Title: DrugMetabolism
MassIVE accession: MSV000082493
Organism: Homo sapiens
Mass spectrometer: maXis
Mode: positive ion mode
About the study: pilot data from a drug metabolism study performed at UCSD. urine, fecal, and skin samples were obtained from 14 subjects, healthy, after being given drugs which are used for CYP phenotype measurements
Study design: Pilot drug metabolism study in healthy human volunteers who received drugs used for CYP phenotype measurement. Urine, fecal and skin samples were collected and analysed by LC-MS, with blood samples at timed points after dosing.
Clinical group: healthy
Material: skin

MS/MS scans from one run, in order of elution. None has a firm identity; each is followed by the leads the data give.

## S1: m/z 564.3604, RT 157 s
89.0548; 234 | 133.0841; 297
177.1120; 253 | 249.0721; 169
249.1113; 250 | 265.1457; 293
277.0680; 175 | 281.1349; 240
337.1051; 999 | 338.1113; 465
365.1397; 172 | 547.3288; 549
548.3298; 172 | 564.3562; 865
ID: Best ion formula, uncertain: C24H54NO13+.

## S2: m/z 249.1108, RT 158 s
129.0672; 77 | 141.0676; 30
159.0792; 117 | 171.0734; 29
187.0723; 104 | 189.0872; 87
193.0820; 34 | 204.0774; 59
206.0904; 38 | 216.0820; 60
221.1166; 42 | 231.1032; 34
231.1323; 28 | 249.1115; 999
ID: Best ion formula, uncertain: C14H17O4+.

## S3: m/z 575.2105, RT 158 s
167.0723; 18 | 249.1182; 18
261.1091; 33 | 287.0180; 42
288.0227; 26 | 337.1077; 59 "C11H22NaO10+"
348.1197; 24 | 365.1272; 15
437.2425; 15 | 493.1755; 14
572.1943; 14 | 572.7028; 27
573.1807; 22 | 575.2100; 999 "precursor"
ID: Best ion formula, uncertain: C27H36NaO12+. A better scan would help confirm this.

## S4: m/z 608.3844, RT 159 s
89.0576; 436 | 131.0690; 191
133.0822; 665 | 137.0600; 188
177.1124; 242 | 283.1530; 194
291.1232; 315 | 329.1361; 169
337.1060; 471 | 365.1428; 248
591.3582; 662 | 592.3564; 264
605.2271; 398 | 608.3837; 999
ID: Best ion formula, uncertain: C26H58NO14+.

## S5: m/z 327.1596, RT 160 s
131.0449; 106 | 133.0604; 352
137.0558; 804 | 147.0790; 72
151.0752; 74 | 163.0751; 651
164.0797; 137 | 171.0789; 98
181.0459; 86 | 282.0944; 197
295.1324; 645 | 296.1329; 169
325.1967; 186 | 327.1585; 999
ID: Composition C20H23O4+; not identified further. A better scan would help confirm this.

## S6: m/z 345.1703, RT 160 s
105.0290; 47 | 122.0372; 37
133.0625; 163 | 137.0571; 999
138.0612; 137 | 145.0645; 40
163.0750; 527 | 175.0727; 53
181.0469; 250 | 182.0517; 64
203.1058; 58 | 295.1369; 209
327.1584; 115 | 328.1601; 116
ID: [M+H-H2O]+ of C20H26O6; best candidate, uncertain: Secoisolariciresinol, COc1cc(CC(CO)C(CO)Cc2ccc(O)c(OC)c2)ccc1O. Much of the strong signal is not assigned to this ion.

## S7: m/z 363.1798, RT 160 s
121.0648; 121 "C8H9O+" | 133.0626; 161 "C9H9O+"
137.0583; 999 "C8H9O2+" | 145.0664; 99
151.0704; 135 | 163.0735; 585 "C10H11O2+"
175.0790; 139 | 189.0930; 197
210.0704; 146 | 263.1224; 78
282.0924; 195 | 295.1326; 340 "C19H19O3+ (loss of CH8O3)"
296.1317; 96 | 327.1579; 296 "C20H23O4+ (loss of 2 H2O)"
ID: [M+H]+ of C20H26O6; a weak lead is Secoisolariciresinol, COc1cc(CC(CO)C(CO)Cc2ccc(O)c(OC)c2)ccc1O or something close to it. A better scan would help confirm this.
Ranked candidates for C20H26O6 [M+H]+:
- Secoisolariciresinol, COc1cc(CC(CO)C(CO)Cc2ccc(O)c(OC)c2)ccc1O (0.23)
- Tetrahydrodehydrodiconiferyl alcohol, COc1cc(CC(CO)c2cc(CCCO)cc(OC)c2O)ccc1O (0.12)
- COc1cc(CC(CO)C(CO)Cc2ccc(O)c(CO)c2)ccc1O (0.12)
- something else (0.53)

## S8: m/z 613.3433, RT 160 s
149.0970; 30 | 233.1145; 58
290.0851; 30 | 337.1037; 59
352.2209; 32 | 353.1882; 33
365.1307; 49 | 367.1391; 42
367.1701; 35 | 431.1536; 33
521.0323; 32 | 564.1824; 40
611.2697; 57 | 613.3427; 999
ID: Best ion formula, uncertain: C26H54NaO14+. Another ion of the same compound would help confirm this.

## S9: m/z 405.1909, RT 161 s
161.0584; 49 "C10H9O2+" | 163.0736; 153 "C10H11O2+"
167.0685; 999 "C9H11O3+" | 168.0723; 71
177.0890; 50 "C11H13O2+" | 179.0706; 37
181.0846; 62 "C10H13O3+" | 193.0851; 275 "C11H13O3+"
219.1012; 43 "C13H15O3+" | 291.1002; 37
355.1552; 155 "C21H23O5+ (loss of CH6O2)" | 356.1530; 34
387.1809; 188 "C22H27O6+ (loss of H2O)" | 405.1925; 132 "precursor"
ID: C22H29O7+; most likely C22H28O7 as [M+H]+. No structure assigned.
Ranked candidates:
- 5,5'-Dimethoxysecoisolariciresinol, COc1cc(CC(CO)C(CO)Cc2cc(OC)c(O)c(OC)c2)cc(OC)c1O as [M+H-H2O]+ (0.08)
- COc1cc(CC2COCC2Cc2cc(OC)c(O)c(OC)c2)cc(OC)c1O as [M+H]+ (in silico) (0.07)
- COc1cc(CCC(=O)CC(O)CCc2cc(OC)c(O)c(OC)c2)ccc1O as [M+H]+ (0.04)
- COc1cc(CCC2CC(O)CC(c3cc(OC)c(O)c(OC)c3)O2)ccc1O as [M+H]+ (0.04)
- something else (0.77)

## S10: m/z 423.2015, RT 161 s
161.0587; 32 | 163.0732; 135 "C10H11O2+"
167.0688; 999 "C9H11O3+" | 168.0728; 98
179.0698; 34 | 181.0847; 48 "C10H13O3+"
193.0851; 185 "C11H13O3+" | 219.1015; 54 "C13H15O3+"
233.1170; 69 "C14H17O3+" | 237.1111; 49 "C13H17O4+"
323.1281; 35 | 355.1540; 142 "C21H23O5+ (loss of CH8O3)"
387.1798; 114 "C22H27O6+ (loss of 2 H2O)" | 405.1915; 87 "C22H29O7+ (loss of H2O)"
ID: [M+H]+ of C22H30O8; best candidate, uncertain: 5,5'-Dimethoxysecoisolariciresinol, COc1cc(CC(CO)C(CO)Cc2cc(OC)c(O)c(OC)c2)cc(OC)c1O.
Ranked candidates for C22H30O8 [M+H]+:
- 5,5'-Dimethoxysecoisolariciresinol, COc1cc(CC(CO)C(CO)Cc2cc(OC)c(O)c(OC)c2)cc(OC)c1O (0.58)
- something else (0.42)

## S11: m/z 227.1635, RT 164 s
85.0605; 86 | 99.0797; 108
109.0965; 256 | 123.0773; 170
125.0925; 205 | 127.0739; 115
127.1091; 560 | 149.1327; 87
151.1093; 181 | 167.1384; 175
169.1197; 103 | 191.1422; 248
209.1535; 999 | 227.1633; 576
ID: C13H23O3+; most likely C13H22O3 as [M+H]+. No structure assigned.

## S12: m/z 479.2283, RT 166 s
107.0463; 999 | 108.0484; 62
133.0626; 193 "C9H9O+" | 147.0795; 136 "C10H11O+"
149.0581; 99 "C9H9O2+" | 161.0944; 99 "C11H13O+"
187.1106; 470 "C13H15O+" | 281.1540; 980 "C19H21O2+"
282.1566; 233 | 299.1643; 273 "C19H23O3+"
300.1672; 73 | 317.1758; 124 "C19H25O4+"
323.1642; 78 | 347.1641; 69 "C23H23O3+"
ID: Composition C25H35O9+; not identified further. Likely class: Diarylheptanoids.

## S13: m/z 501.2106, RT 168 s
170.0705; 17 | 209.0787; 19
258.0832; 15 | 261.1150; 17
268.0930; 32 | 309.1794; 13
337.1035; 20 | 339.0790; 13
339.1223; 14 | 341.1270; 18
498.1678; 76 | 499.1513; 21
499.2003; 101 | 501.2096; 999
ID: Composition C25H34NaO9+; not identified further. Another ion of the same compound would help confirm this.

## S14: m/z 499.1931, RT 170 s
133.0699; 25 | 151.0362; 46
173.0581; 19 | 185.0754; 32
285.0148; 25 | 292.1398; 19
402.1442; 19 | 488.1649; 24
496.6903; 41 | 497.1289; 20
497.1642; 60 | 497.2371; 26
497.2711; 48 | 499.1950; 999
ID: Best ion formula, uncertain: C25H32NaO9+. Another ion of the same compound would help confirm this.

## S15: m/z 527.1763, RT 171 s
153.0527; 27 | 181.0482; 999 "C9H9O4+"
182.0525; 97 | 185.0799; 270 "C9H13O4+"
186.0844; 32 | 199.0594; 96 "C9H11O5+"
325.0912; 96 "C15H17O8+" | 343.1021; 181 "C15H19O9+"
344.1058; 34
ID: [M+H]+ of C24H30O13; a weak lead is COc1cc(C(=O)OCC2OC(Oc3cc(OC)c(OC)c(OC)c3)C(O)C(O)C2O)cc(OC)c1O or something close to it. Likely class: Tannins.
Ranked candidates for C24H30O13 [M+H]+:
- COc1cc(C(=O)OCC2OC(Oc3cc(OC)c(OC)c(OC)c3)C(O)C(O)C2O)cc(OC)c1O (0.12)
- COc1cc(OC)c(OC2OC(COC(=O)c3cc(OC)c(O)c(OC)c3)C(O)C(O)C2O)c(OC)c1 (in silico) (0.04)
- something else (0.84)

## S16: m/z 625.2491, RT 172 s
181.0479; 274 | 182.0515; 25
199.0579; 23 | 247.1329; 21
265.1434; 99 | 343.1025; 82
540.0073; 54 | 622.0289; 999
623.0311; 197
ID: Best ion formula, uncertain: C30H41O14+. Much of the strong signal is not assigned to this ion.

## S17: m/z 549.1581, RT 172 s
181.0548; 15 | 185.0768; 16 "C7H14NaO4+"
243.1110; 16 | 265.1475; 30
302.8661; 22 | 307.1498; 34
337.1044; 243 "C18H18NaO5+" | 338.1051; 28
339.1145; 17 | 546.2562; 16
546.2980; 60 | 547.2712; 15
547.3028; 21 | 549.1571; 999 "precursor"
ID: C24H30NaO13+; most likely C24H30O13 as [M+Na]+. No structure assigned. Another ion of the same compound would help confirm this.

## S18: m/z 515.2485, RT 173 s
133.0994; 165 "C10H13+" | 137.0936; 242
145.0422; 112 | 149.1346; 66
151.0453; 86 | 163.0582; 100 "C6H11O5+"
191.1424; 999 "C13H19O+" | 192.1458; 194
209.1528; 264 "C13H21O2+" | 271.0791; 60 "C12H15O7+"
289.0903; 65 "C12H17O8+" | 307.1082; 72
313.0885; 88 "C14H17O8+" | 515.2551; 116
ID: C25H39O11+; most likely C25H38O11 as [M+H]+. No structure assigned.
Ranked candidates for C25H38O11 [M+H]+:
- CC1=CC(=O)CC(C)(C)C1C=CC(C)OC1OC(CO)C(O)C(OC(=O)CC(C)(O)CC(=O)O)C1O (in silico) (0.09)
- CC1=CC(=O)CC(C)(C)C1C=CC(C)OC1OC(COC(=O)CC(C)(O)CC(=O)O)C(O)C(O)C1O (in silico) (0.09)
- something else (0.82)

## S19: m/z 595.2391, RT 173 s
151.0372; 999 "C8H7O3+" | 152.0415; 189
169.0505; 200 "C8H9O4+" | 247.1339; 257 "C15H19O3+"
265.1405; 679 "C15H21O4+" | 266.1479; 186
279.1559; 132 "C16H23O4+" | 283.1524; 195 "C15H23O5+"
295.0777; 359 "C14H15O7+" | 313.0911; 681 "C14H17O8+"
314.0945; 116 | 337.1028; 180
338.1107; 147 | 593.2601; 147
ID: C29H39O13+; most likely C29H38O13 as [M+H]+. No structure assigned.
Ranked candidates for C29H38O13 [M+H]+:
- COc1cc(C(=O)OCC2OC(OC3CC4(C)COC(C)(C3)C4(O)C=CC(C)=CC(=O)O)C(O)C(O)C2O)ccc1O (0.32)
- something else (0.68)

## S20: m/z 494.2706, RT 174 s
89.0549; 96 | 133.0850; 61 "C6H13O3+"
151.0374; 364 "C8H7O3+" | 169.0516; 63
177.1109; 59 "C8H17O4+" | 185.0798; 55 "C9H13O4+"
188.1028; 54 | 221.1354; 42 "C10H21O5+"
283.1533; 56 "C15H23O5+" | 313.0969; 140
491.2616; 186 | 491.7601; 125
492.2904; 45 | 494.2683; 999 "precursor"
ID: Best ion formula, uncertain: C26H40NO8+. Another ion of the same compound would help confirm this.

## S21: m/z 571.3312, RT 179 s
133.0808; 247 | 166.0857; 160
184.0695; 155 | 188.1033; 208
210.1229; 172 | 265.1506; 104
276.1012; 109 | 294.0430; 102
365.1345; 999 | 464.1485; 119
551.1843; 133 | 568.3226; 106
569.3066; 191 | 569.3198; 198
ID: No confident match or formula.

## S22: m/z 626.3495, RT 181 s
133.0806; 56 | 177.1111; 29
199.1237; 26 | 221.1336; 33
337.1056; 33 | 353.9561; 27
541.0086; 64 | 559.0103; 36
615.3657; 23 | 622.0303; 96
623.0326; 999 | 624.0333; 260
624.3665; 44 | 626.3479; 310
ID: Best ion formula, uncertain: C32H52NO11+. A better scan would help confirm this. Much of the strong signal is not assigned to this ion.

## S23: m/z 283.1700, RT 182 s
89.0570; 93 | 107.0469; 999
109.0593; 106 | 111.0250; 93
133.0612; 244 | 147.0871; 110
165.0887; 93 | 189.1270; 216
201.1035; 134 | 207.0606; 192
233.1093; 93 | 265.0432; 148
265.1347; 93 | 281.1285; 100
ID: Best ion formula, uncertain: C19H23O2+. A better scan would help confirm this. Much of the strong signal is not assigned to this ion.

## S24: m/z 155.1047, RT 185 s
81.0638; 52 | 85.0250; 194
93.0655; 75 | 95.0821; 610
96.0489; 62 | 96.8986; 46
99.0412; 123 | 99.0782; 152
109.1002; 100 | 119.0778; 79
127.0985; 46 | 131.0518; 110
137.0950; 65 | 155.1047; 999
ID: Composition C9H15O2+; not identified further. A better scan would help confirm this. Much of the strong signal is not assigned to this ion.

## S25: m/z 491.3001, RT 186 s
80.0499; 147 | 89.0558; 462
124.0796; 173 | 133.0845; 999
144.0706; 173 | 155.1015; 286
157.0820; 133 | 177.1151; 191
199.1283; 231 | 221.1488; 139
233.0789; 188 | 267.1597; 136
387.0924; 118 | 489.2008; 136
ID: By mass alone: 80.0499 C5H6N+.

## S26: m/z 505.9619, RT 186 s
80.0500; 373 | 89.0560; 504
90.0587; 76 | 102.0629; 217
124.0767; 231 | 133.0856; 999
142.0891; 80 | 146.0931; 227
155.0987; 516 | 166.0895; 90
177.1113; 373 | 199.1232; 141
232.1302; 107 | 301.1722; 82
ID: By mass alone: 124.0767 C7H10NO+, 80.0500 C5H6N+.

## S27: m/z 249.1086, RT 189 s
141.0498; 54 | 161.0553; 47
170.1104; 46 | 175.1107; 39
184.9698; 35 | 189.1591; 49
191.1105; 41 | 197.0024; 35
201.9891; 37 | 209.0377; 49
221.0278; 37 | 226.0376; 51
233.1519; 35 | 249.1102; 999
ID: Composition C12H18NaO4+; not identified further. Another ion of the same compound would help confirm this.

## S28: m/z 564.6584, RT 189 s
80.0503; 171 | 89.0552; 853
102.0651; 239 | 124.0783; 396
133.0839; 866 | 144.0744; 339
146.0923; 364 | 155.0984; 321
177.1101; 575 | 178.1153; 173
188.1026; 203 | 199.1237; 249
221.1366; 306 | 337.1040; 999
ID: By mass alone: 144.0744 C5H10N3O2+, 80.0503 C5H6N+.

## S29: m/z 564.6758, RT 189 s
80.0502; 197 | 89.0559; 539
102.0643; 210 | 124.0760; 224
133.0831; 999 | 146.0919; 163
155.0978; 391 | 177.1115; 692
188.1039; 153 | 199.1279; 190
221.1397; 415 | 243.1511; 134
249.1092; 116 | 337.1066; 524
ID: By mass alone: 102.0643 C3H8N3O+, 80.0502 C5H6N+.
